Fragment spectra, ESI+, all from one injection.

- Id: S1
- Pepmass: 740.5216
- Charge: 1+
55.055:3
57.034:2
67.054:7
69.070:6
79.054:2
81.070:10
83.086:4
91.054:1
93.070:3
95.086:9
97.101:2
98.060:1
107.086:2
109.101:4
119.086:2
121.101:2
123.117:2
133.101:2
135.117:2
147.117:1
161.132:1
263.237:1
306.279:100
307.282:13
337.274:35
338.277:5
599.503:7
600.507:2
C41H75NO8P+; most likely C41H74NO8P as [M+H]+. No structure assigned. (p = 0.99). Observed at 9.2 min.
Possible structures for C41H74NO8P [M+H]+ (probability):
  0.30 LNAPE 18:2/N-18:2, CCCCCC=CCC=CCCCCCCCC(=O)NCCOP(=O)(O)OCC(O)COC(=O)CCCCCCCC=CCC=CCCCCC
  0.70 something else
Assigned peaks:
  m/z 599.503 C39H67O4+
  m/z 337.274 C21H37O3+
  m/z 306.279 C20H36NO+
  m/z 109.101 C8H13+
  m/z 95.086 C7H11+
  m/z 81.070 C6H9+
  m/z 69.070 C5H9+
  m/z 67.054 C5H7+

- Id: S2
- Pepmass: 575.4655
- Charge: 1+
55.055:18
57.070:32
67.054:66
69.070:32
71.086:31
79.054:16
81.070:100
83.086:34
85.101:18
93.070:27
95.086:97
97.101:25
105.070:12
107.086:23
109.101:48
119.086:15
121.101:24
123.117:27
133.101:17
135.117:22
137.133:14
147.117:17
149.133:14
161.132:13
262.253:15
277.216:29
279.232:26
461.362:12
Best ion formula, uncertain: C36H63O5+. Observed at 9.1 min.
Assigned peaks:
  m/z 461.362 C29H49O4+
  m/z 279.232 C18H31O2+
  m/z 277.216 C18H29O2+
  m/z 161.132 C12H17+
  m/z 149.133 C11H17+
  m/z 147.117 C11H15+
  m/z 137.133 C10H17+
  m/z 135.117 C10H15+
  m/z 133.101 C10H13+
  m/z 123.117 C9H15+
  m/z 121.101 C9H13+
  m/z 119.086 C9H11+
  m/z 109.101 C8H13+
  m/z 107.086 C8H11+
  m/z 105.070 C8H9+
  m/z 97.101 C7H13+
  m/z 95.086 C7H11+
  m/z 93.070 C7H9+
  m/z 85.101 C6H13+
  m/z 83.086 C6H11+
  m/z 81.070 C6H9+
  m/z 79.054 C6H7+
  m/z 71.086 C5H11+
  m/z 69.070 C5H9+
  m/z 67.054 C5H7+
  m/z 57.070 C4H9+
  m/z 55.055 C4H7+

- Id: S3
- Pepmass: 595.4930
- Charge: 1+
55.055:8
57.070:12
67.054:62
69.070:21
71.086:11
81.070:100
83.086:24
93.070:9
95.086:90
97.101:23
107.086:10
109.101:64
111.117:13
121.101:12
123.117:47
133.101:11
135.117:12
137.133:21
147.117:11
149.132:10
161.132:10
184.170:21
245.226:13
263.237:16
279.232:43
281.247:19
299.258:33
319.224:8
Best ion formula, uncertain: C36H67O6+. (p = 0.81). Observed at 9.1 min.
Assigned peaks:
  m/z 299.258 C18H35O3+
  m/z 281.247 C18H33O2+
  m/z 279.232 C18H31O2+
  m/z 263.237 C18H31O+
  m/z 245.226 C18H29+
  m/z 161.132 C12H17+
  m/z 149.132 C11H17+
  m/z 147.117 C11H15+
  m/z 137.133 C10H17+
  m/z 135.117 C10H15+
  m/z 133.101 C10H13+
  m/z 123.117 C9H15+
  m/z 121.101 C9H13+
  m/z 111.117 C8H15+
  m/z 109.101 C8H13+
  m/z 107.086 C8H11+
  m/z 97.101 C7H13+
  m/z 95.086 C7H11+
  m/z 93.070 C7H9+
  m/z 83.086 C6H11+
  m/z 81.070 C6H9+
  m/z 71.086 C5H11+
  m/z 69.070 C5H9+
  m/z 67.054 C5H7+
  m/z 57.070 C4H9+
  m/z 55.055 C4H7+

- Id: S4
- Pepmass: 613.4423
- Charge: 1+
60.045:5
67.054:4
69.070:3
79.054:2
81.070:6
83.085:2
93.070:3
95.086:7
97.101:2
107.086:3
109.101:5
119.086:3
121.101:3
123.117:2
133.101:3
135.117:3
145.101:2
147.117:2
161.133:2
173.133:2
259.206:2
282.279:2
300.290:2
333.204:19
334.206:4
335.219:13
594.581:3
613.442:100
Best ion formula, uncertain: C36H62NaO6+. A better scan would help confirm this. (p = 0.57). Observed at 9.1 min.
Assigned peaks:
  m/z 613.442 C36H62NaO6+ precursor
  m/z 335.219 C18H32NaO4+
  m/z 333.204 C18H30NaO4+
  m/z 259.206 C18H27O+
  m/z 173.133 C13H17+
  m/z 161.133 C12H17+
  m/z 147.117 C11H15+
  m/z 145.101 C11H13+
  m/z 135.117 C10H15+
  m/z 133.101 C10H13+
  m/z 123.117 C9H15+
  m/z 121.101 C9H13+
  m/z 119.086 C9H11+
  m/z 109.101 C8H13+
  m/z 107.086 C8H11+
  m/z 97.101 C7H13+
  m/z 95.086 C7H11+
  m/z 93.070 C7H9+
  m/z 83.085 C6H11+
  m/z 81.070 C6H9+
  m/z 79.054 C6H7+
  m/z 69.070 C5H9+
  m/z 67.054 C5H7+

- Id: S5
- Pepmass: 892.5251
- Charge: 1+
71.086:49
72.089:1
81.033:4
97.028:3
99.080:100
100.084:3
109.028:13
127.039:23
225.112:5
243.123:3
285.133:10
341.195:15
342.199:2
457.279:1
Best ion formula, uncertain: C44H78NO17+. (p = 0.62). Observed at 9.1 min.
Assigned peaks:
  m/z 341.195 C18H29O6+
  m/z 285.133 C14H21O6+
  m/z 225.112 C12H17O4+
  m/z 127.039 C6H7O3+
  m/z 109.028 C6H5O2+
  m/z 99.080 C6H11O+
  m/z 81.033 C5H5O+
  m/z 71.086 C5H11+

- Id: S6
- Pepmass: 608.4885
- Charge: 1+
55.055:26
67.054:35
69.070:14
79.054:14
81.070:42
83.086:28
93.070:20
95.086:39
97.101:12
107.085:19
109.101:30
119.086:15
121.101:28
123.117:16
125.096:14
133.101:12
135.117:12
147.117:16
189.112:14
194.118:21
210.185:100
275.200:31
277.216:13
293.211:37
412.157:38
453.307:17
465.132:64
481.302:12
Best ion formula, uncertain: C36H66NO6+. Another ion of the same compound would help confirm this. (p = 0.51). Observed at 9.1 min.
Assigned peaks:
  m/z 453.307 C25H43NO6+•
  m/z 293.211 C18H29O3+
  m/z 277.216 C18H29O2+
  m/z 275.200 C18H27O2+
  m/z 210.185 C13H24NO+
  m/z 194.118 C11H16NO2+
  m/z 189.112 C9H17O4+
  m/z 147.117 C11H15+
  m/z 135.117 C10H15+
  m/z 133.101 C10H13+
  m/z 125.096 C8H13O+
  m/z 123.117 C9H15+
  m/z 121.101 C9H13+
  m/z 119.086 C9H11+
  m/z 109.101 C8H13+
  m/z 107.085 C8H11+
  m/z 97.101 C7H13+
  m/z 95.086 C7H11+
  m/z 93.070 C7H9+
  m/z 83.086 C6H11+
  m/z 81.070 C6H9+
  m/z 79.054 C6H7+
  m/z 69.070 C5H9+
  m/z 67.054 C5H7+
  m/z 55.055 C4H7+

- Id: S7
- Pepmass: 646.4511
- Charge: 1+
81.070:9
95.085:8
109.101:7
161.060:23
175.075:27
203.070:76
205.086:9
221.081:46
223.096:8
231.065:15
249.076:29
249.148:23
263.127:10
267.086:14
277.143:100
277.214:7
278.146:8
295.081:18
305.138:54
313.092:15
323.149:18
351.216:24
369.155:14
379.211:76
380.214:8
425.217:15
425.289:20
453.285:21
Small ions: 109.101 C8H13+, 95.085 C7H11+, 81.070 C6H9+. Observed at 9.2 min.

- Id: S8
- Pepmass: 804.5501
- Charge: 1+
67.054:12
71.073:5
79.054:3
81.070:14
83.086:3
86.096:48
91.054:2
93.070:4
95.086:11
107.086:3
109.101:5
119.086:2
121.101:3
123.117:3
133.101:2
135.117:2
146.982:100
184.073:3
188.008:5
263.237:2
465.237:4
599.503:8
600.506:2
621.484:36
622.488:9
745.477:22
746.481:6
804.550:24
Tentatively the lipid PC 36:4 (C44H80NO8P, [M+Na]+). (p = 0.60). Observed at 9.0 min.
Assigned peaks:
  m/z 804.550 C44H80NNaO8P+ precursor
  m/z 745.477 C41H71NaO8P+
  m/z 599.503 C39H67O4+
  m/z 188.008 C4H8NNaO4P+
  m/z 146.982 C2H5NaO4P+
  m/z 109.101 C8H13+
  m/z 95.086 C7H11+
  m/z 86.096 C5H12N+
  m/z 81.070 C6H9+
  m/z 67.054 C5H7+

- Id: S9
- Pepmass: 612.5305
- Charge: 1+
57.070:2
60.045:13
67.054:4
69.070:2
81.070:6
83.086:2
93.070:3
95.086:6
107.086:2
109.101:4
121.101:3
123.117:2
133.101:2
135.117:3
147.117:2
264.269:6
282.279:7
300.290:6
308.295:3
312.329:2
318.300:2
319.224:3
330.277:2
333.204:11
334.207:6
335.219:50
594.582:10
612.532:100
Best ion formula, uncertain: C38H71NNaO3+. Another ion of the same compound would help confirm this. Observed at 9.0 min.

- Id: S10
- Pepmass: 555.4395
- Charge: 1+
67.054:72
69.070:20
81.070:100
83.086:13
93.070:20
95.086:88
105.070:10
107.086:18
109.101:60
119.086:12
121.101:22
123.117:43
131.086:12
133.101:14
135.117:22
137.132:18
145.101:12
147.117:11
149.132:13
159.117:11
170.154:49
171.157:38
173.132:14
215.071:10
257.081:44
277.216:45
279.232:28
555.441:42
Tentative formulas, best first: C36H59O4+ (89% of fragment height). If C36H59O4+: main product ions: 279.232 C18H31O2+, 277.216 C18H29O2+, 215.071 C13H11O3+, 173.132 C13H17+, 159.117 C12H15+, 149.132 C11H17+, 147.117 C11H15+, 145.101 C11H13+, 137.132 C10H17+, 135.117 C10H15+, 133.101 C10H13+, 131.086 C10H11+, 123.117 C9H15+, 121.101 C9H13+, 119.086 C9H11+, 109.101 C8H13+, 107.086 C8H11+, 105.070 C8H9+, 95.086 C7H11+, 93.070 C7H9+, 83.086 C6H11+, 81.070 C6H9+, 69.070 C5H9+, 67.054 C5H7+. Observed at 9.1 min.

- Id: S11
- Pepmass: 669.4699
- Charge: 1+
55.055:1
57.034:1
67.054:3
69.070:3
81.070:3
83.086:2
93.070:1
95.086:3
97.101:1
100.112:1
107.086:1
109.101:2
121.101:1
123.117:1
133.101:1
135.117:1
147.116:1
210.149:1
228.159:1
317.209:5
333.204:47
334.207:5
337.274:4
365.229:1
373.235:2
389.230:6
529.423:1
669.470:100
Best ion formula, uncertain: C39H66NaO7+. Observed at 9.0 min.
Assigned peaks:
  m/z 669.470 C39H66NaO7+ precursor
  m/z 389.230 C21H34NaO5+
  m/z 373.235 C21H34NaO4+
  m/z 337.274 C21H37O3+
  m/z 333.204 C18H30NaO4+
  m/z 317.209 C18H30NaO3+
  m/z 95.086 C7H11+
  m/z 81.070 C6H9+
  m/z 69.070 C5H9+
  m/z 67.054 C5H7+

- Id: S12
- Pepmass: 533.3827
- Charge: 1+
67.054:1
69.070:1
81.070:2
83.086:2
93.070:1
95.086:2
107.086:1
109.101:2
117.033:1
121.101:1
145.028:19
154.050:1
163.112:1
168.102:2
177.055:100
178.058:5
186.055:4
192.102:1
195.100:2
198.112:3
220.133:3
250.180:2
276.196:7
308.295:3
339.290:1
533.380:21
Best ion formula, uncertain: C32H53O6+. A better scan would help confirm this. (p = 0.89). Observed at 9.2 min.
Assigned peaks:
  m/z 533.380 C32H53O6+ precursor
  m/z 177.055 C10H9O3+
  m/z 145.028 C9H5O2+

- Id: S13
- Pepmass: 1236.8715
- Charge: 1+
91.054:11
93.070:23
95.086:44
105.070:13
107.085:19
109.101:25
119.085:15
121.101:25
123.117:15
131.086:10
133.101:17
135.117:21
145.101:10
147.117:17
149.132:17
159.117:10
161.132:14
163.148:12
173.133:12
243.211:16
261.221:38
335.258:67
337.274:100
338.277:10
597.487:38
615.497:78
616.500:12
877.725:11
Small ions: 173.133 C13H17+, 163.148 C12H19+, 161.132 C12H17+, 159.117 C12H15+, 149.132 C11H17+, 147.117 C11H15+, 145.101 C11H13+, 135.117 C10H15+, 133.101 C10H13+, 131.086 C10H11+, 123.117 C9H15+, 121.101 C9H13+, 119.085 C9H11+, 109.101 C8H13+, 107.085 C8H11+, 105.070 C8H9+, 95.086 C7H11+, 93.070 C7H9+, 91.054 C7H7+. Observed at 9.2 min.

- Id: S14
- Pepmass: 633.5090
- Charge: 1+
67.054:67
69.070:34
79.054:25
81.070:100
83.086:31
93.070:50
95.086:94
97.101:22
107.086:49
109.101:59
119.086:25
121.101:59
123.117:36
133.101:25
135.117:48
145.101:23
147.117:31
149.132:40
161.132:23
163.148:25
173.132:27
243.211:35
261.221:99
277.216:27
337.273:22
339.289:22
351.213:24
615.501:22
Best ion formula, uncertain: C39H69O6+. Observed at 9.1 min.
Assigned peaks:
  m/z 339.289 C21H39O3+
  m/z 337.273 C21H37O3+
  m/z 277.216 C18H29O2+
  m/z 261.221 C18H29O+
  m/z 243.211 C18H27+
  m/z 173.132 C13H17+
  m/z 163.148 C12H19+
  m/z 161.132 C12H17+
  m/z 149.132 C11H17+
  m/z 147.117 C11H15+
  m/z 145.101 C11H13+
  m/z 135.117 C10H15+
  m/z 133.101 C10H13+
  m/z 123.117 C9H15+
  m/z 121.101 C9H13+
  m/z 119.086 C9H11+
  m/z 109.101 C8H13+
  m/z 107.086 C8H11+
  m/z 97.101 C7H13+
  m/z 95.086 C7H11+
  m/z 93.070 C7H9+
  m/z 83.086 C6H11+
  m/z 81.070 C6H9+
  m/z 79.054 C6H7+
  m/z 69.070 C5H9+
  m/z 67.054 C5H7+

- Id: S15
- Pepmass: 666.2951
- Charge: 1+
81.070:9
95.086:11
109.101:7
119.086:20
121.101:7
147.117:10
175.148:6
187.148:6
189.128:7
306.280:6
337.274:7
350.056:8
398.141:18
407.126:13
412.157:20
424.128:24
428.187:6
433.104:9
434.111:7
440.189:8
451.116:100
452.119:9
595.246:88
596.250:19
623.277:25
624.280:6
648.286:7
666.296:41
Small ions: 147.117 C11H15+, 121.101 C9H13+, 119.086 C9H11+, 109.101 C8H13+, 95.086 C7H11+, 81.070 C6H9+. Observed at 9.2 min.

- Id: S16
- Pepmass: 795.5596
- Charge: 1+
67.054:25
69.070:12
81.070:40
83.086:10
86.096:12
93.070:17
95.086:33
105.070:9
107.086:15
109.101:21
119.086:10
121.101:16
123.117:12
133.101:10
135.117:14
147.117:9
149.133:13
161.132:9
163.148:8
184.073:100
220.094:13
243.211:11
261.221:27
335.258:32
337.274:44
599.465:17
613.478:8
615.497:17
Best ion formula, uncertain: C42H81N2NaO8P+. Another ion of the same compound would help confirm this. (p = 0.59). Observed at 9.1 min.
Assigned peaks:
  m/z 261.221 C18H29O+
  m/z 243.211 C18H27+
  m/z 220.094 C10H15NNaO3+
  m/z 163.148 C12H19+
  m/z 161.132 C12H17+
  m/z 149.133 C11H17+
  m/z 147.117 C11H15+
  m/z 135.117 C10H15+
  m/z 133.101 C10H13+
  m/z 123.117 C9H15+
  m/z 121.101 C9H13+
  m/z 119.086 C9H11+
  m/z 109.101 C8H13+
  m/z 107.086 C8H11+
  m/z 105.070 C8H9+
  m/z 95.086 C7H11+
  m/z 93.070 C7H9+
  m/z 86.096 C5H12N+
  m/z 83.086 C6H11+
  m/z 81.070 C6H9+
  m/z 69.070 C5H9+
  m/z 67.054 C5H7+

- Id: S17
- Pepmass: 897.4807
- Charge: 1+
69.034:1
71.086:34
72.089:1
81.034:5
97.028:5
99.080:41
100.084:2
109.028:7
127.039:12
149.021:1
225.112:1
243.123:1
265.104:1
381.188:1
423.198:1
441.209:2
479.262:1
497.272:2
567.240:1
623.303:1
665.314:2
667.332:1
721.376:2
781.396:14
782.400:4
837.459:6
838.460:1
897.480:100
C44H74NaO17+; most likely C44H74O17 as [M+Na]+. No structure assigned. (p = 0.81). Observed at 9.1 min.
Assigned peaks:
  m/z 897.480 C44H74NaO17+ precursor
  m/z 837.459 C42H70NaO15+
  m/z 781.396 C38H62NaO15+
  m/z 721.376 C36H58NaO13+
  m/z 665.314 C32H50NaO13+
  m/z 441.209 C20H34NaO9+
  m/z 127.039 C6H7O3+
  m/z 109.028 C6H5O2+
  m/z 99.080 C6H11O+
  m/z 97.028 C5H5O2+
  m/z 81.034 C5H5O+
  m/z 71.086 C5H11+

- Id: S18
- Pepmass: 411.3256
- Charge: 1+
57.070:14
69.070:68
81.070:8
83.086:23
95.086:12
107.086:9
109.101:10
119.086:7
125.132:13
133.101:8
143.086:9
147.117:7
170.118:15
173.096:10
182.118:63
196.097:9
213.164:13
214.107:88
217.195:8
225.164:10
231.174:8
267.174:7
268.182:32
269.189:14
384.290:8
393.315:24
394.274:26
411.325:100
Composition C28H43O2+; not identified further. Likely class: Steroids and steroid derivatives. A better scan would help confirm this. (p = 0.97). Observed at 9.2 min.
Possible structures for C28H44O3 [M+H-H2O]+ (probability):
  0.08 Ergosterol peroxide, CC(C)C(C)C=CC(C)C1CCC2C1(C)CCC1C23C=CC2(CC(O)CCC12C)OO3
  0.04 CC(C)C(C)C=CC(C)C1CCC2C(=CC3OOCC4=C3CC(O)CC4)CCCC21C
  0.88 something else
Assigned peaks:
  m/z 411.325 C28H43O2+ precursor
  m/z 393.315 C28H41O+
  m/z 269.189 C19H25O+
  m/z 268.182 C19H24O+•
  m/z 267.174 C19H23O+
  m/z 231.174 C16H23O+
  m/z 225.164 C17H21+
  m/z 217.195 C16H25+
  m/z 213.164 C16H21+
  m/z 173.096 C12H13O+
  m/z 147.117 C11H15+
  m/z 143.086 C11H11+
  m/z 133.101 C10H13+
  m/z 125.132 C9H17+
  m/z 119.086 C9H11+
  m/z 109.101 C8H13+
  m/z 107.086 C8H11+
  m/z 95.086 C7H11+
  m/z 83.086 C6H11+
  m/z 81.070 C6H9+
  m/z 69.070 C5H9+
  m/z 57.070 C4H9+

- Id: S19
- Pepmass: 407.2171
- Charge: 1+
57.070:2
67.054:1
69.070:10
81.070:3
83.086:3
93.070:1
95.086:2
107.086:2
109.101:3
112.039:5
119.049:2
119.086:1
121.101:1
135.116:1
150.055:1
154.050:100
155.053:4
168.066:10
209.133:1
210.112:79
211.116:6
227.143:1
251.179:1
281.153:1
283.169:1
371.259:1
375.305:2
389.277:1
Tentative formulas, best first: C21H31N2O6+ (88% of fragment height). Small ions: 168.066 C8H10NO3+, 154.050 C7H8NO3+, 69.070 C5H9+. Observed at 9.2 min.

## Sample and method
Sample origin: Alternaria
Instrument: Q Exactive
Time: 3 weeks
Method: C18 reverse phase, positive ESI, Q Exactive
Material: fungal culture extract
Extract: ethyl acetate
Title: Chemical and Genetic Fungal Diversity
